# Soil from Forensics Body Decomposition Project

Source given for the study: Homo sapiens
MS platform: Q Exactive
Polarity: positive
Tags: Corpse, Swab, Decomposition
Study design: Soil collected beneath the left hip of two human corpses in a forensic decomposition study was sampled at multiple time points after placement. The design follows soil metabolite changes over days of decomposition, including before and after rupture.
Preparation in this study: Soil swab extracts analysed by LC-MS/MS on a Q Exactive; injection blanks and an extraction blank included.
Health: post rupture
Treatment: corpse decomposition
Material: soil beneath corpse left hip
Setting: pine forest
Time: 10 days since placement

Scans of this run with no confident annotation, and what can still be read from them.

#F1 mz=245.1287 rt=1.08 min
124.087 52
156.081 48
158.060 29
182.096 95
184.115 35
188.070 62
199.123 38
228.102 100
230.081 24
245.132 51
Losses from the precursor: NH3 to 228.102. Candidate ion formulas, none certain: C14H17N2O2+ (58% of fragment height). Under C14H17N2O2+: peaks explained: 228.102 C14H14NO2+, 199.123 C13H15N2+, 188.070 C11H10NO2+, 182.096 C13H12N+, 158.060 C10H8NO+, 156.081 C11H10N+.

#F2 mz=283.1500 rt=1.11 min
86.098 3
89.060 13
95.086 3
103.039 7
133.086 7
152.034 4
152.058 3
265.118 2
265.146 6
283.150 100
Small ions: 103.039 C4H7O3+, 95.086 C7H11+, 89.060 C4H9O2+, 86.098 C5H12N+. Candidate ion formulas, none certain: C10H23N2O7+ (81% of fragment height).

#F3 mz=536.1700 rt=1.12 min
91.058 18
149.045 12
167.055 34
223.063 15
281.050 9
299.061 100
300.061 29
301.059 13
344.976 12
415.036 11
Reads as siloxane background ion. (p = 0.95)

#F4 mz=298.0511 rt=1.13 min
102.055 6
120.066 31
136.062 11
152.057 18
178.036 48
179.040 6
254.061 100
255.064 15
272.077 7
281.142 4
Small ions: 102.055 C4H8NO2+.

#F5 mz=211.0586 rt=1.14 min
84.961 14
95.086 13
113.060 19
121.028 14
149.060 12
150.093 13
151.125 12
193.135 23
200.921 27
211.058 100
Unassigned.

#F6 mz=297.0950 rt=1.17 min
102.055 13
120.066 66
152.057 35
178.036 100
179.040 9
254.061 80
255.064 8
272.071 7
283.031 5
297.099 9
Small ions: 120.066 C4H10NO3+, 102.055 C4H8NO2+.

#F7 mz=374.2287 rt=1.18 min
86.097 100 C5H12N+
87.101 5
140.069 4
148.062 9
189.125 3
199.181 43 C11H23N2O+
200.186 6
227.175 19 C12H23N2O2+
228.182 3
261.145 12 C11H21N2O5+
Tentatively Ile-Ile-Glu, CCC(C)C(N)C(=O)NC(C(=O)NC(CCC(=O)O)C(=O)O)C(C)CC or a related isomer (C17H31N3O6, [M+H]+). (p = 0.51).
Candidates for C17H31N3O6 [M+H]+, with the chance of each: Ile-Ile-Glu, CCC(C)C(N)C(=O)NC(C(=O)NC(CCC(=O)O)C(=O)O)C(C)CC 16%; Leu-Leu-Glu, CC(C)CC(N)C(=O)NC(CC(C)C)C(=O)NC(CCC(=O)O)C(=O)O 10%; Ile-Leu-Glu, CCC(C)C(N)C(=O)NC(CC(C)C)C(=O)NC(CCC(=O)O)C(=O)O 7%; Leu-Ile-Glu, CCC(C)C(NC(=O)C(N)CC(C)C)C(=O)NC(CCC(=O)O)C(=O)O 5%; none of these 62%

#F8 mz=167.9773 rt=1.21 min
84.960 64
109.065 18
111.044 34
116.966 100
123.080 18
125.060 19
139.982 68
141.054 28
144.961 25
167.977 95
Reads as inorganic or metal-containing ion. (p = 0.80)

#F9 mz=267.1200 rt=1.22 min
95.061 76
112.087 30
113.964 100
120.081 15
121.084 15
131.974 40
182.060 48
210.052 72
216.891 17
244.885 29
Small ions: 120.081 C8H10N+.

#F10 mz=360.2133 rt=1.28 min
86.097 100 C5H12N+
87.101 6
130.065 14 C9H8N+
144.081 62 C10H10N+
161.107 11 C10H13N2+
199.180 39 C11H23N2O+
200.186 6
209.051 7
227.179 17
247.129 9 C10H19N2O5+
Best ion formula, uncertain: C16H30N3O6+. (p = 0.58).
Candidates for C16H29N3O6 [M+H]+, with the chance of each: Leu-Leu-Asp, CC(C)CC(N)C(=O)NC(CC(C)C)C(=O)NC(CC(=O)O)C(=O)O 21%; Leu-Asp-Leu, CC(C)CC(N)C(=O)NC(CC(=O)O)C(=O)NC(CC(C)C)C(=O)O 7%; Leu-Ile-Asp, CCC(C)C(NC(=O)C(N)CC(C)C)C(=O)NC(CC(=O)O)C(=O)O 6%; Ile-Leu-Asp, CCC(C)C(N)C(=O)NC(CC(C)C)C(=O)NC(CC(=O)O)C(=O)O 5%; Leu-Asp-Ile, CCC(C)C(NC(=O)C(CC(=O)O)NC(=O)C(N)CC(C)C)C(=O)O 5%; none of these 56%

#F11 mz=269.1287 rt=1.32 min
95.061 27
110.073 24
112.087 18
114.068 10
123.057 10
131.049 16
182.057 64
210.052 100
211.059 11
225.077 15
Small ions: 95.061 C5H7N2+.

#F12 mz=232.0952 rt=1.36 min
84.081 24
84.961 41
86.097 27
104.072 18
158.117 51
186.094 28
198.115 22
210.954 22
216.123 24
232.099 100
Small ions: 86.097 C5H12N+, 84.081 C5H10N+.

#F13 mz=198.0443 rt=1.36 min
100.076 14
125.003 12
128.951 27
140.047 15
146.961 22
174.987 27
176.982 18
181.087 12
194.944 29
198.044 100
Not annotated.

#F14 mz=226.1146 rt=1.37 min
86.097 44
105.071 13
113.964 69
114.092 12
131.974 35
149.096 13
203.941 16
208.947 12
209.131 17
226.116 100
Unknown.

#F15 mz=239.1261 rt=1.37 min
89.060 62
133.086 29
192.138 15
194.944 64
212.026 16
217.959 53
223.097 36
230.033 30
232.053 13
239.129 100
Small ions: 89.060 C4H9O2+.

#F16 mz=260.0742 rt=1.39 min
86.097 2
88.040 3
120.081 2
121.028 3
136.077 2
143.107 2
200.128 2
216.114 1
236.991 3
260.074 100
Small ions: 120.081 C8H10N+, 88.040 C3H6NO2+.

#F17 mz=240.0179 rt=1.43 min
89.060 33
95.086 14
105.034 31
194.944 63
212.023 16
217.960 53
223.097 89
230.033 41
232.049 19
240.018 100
Losses from the precursor: CO to 212.023. Small ions: 89.060 C4H9O2+.

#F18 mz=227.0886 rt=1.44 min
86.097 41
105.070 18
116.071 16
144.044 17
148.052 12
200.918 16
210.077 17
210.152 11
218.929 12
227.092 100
Unknown.

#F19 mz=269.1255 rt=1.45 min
103.056 9
112.087 10
123.056 10 C6H7N2O+
131.051 13
144.044 11 C9H6NO+
182.058 62 C10H9NNaO+
183.061 10
210.052 100 C11H9NNaO2+
211.056 16
225.077 10
Likely Hypaphorine, C[N+](C)(C)C(Cc1c[nH]c2ccccc12)C(=O)O (C14H18N2O2, [M+Na]+). (p = 0.76).
Candidates, with the chance of each: Hypaphorine, C[N+](C)(C)C(Cc1c[nH]c2ccccc12)C(=O)O as [M+Na]+ 76%; 3-(1H-indol-3-yl)-2-(propylamino)propanoic acid, CCCNC(Cc1c[nH]c2ccccc12)C(=O)O as [M+Na]+ 7%; none of these 17%

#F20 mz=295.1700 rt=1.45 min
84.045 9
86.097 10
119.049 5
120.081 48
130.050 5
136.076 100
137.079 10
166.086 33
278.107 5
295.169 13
Small ions: 120.081 C8H10N+, 86.097 C5H12N+, 84.045 C4H6NO+.

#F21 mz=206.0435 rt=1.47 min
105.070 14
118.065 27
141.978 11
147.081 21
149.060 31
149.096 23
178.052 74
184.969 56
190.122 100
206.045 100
Composition C10H8NO4+; not identified further. A better scan would help confirm this. Some main peaks are unassigned, so the spectrum may be mixed.

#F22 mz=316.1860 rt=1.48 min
86.097 70 C5H12N+
116.071 100 C5H10NO2+
117.076 7
149.062 10
171.149 28 C9H19N2O+
173.128 68 C8H17N2O2+
199.144 12 C10H19N2O2+
199.181 21 C11H23N2O+
201.123 12 C9H17N2O3+
227.179 9
Tentatively Ser-Leu-Pro, CC(C)CC(NC(=O)C(N)CO)C(=O)N1CCCC1C(=O)O or a related isomer (C14H25N3O5, [M+H]+). Class: Carboxylic acids and derivatives. (p = 0.52).
Candidates for C14H25N3O5 [M+H]+, with the chance of each: Ser-Ile-Pro, CCC(C)C(NC(=O)C(N)CO)C(=O)N1CCCC1C(=O)O 17%; Ser-Leu-Pro, CC(C)CC(NC(=O)C(N)CO)C(=O)N1CCCC1C(=O)O 5%; Ile-Ser-Pro, CCC(C)C(N)C(=O)NC(CO)C(=O)N1CCCC1C(=O)O 5%; none of these 73%

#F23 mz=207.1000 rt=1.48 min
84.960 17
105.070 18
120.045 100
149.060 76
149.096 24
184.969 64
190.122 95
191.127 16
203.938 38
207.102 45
Best ion formula, uncertain: C12H15O3+. The call may need more than this one scan. Some main peaks are unassigned, so the spectrum may be mixed.

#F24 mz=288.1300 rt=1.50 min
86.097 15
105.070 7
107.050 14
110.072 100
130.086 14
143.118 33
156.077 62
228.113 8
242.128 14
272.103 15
Small ions: 156.077 C6H10N3O2+, 86.097 C5H12N+. Candidate ion formulas, none certain: C10H18N5O5+ (58% of fragment height).

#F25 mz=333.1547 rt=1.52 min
95.062 18
112.087 100 C5H10N3+
113.092 9
121.029 23 C7H5O2+
144.046 8
187.145 8
194.081 10 C10H12NO3+
213.134 17 C9H17N4O2+
271.119 8 C14H15N4O2+
315.150 8
Tentatively CC(O)C(NC(=O)c1ccccc1O)C(=O)NCCc1cnc[nH]1 (C16H20N4O4, [M+H]+). (p = 0.54).
Candidates for C16H20N4O4 [M+H]+, with the chance of each: CC(O)C(NC(=O)c1ccccc1O)C(=O)NCCc1cnc[nH]1 54%; none of these 46%

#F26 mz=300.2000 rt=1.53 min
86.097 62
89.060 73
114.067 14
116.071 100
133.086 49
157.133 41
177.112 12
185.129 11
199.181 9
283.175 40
Losses from the precursor: NH3 to 283.175. Small ions: 116.071 C5H10NO2+, 89.060 C4H9O2+, 86.097 C5H12N+.

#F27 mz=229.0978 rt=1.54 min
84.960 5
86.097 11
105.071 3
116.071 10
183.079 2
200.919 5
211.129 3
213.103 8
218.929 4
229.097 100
Candidate ion formulas, none certain: C13H13N2O2+ (26% of fragment height).

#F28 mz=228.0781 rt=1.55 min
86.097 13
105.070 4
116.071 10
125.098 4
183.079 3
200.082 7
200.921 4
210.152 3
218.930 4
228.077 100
Small ions: 116.071 C5H10NO2+, 105.070 C8H9+, 86.097 C5H12N+.

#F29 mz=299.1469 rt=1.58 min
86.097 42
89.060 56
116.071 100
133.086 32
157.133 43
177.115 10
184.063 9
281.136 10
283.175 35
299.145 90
Losses from the precursor: H2O to 281.136. Small ions: 116.071 C5H10NO2+, 89.060 C4H9O2+, 86.097 C5H12N+.

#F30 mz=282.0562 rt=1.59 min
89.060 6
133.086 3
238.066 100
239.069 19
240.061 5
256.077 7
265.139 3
Losses from the precursor: CO2 to 238.066. Small ions: 89.060 C4H9O2+.

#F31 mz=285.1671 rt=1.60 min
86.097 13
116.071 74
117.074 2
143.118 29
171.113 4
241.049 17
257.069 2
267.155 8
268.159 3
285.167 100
Small ions: 86.097 C5H12N+. Candidate ion formulas, none certain: C10H25N2O7+ (73% of fragment height).

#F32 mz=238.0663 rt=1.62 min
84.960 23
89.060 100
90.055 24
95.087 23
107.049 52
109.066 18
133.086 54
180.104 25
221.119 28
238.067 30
Unassigned.

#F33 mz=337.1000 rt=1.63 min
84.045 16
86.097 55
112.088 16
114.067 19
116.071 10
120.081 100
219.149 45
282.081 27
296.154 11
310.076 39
Small ions: 120.081 C8H10N+, 116.071 C5H10NO2+, 86.097 C5H12N+, 84.045 C4H6NO+.

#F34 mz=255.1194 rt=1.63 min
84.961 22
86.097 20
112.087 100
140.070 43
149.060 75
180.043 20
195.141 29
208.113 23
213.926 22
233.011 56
Unknown.
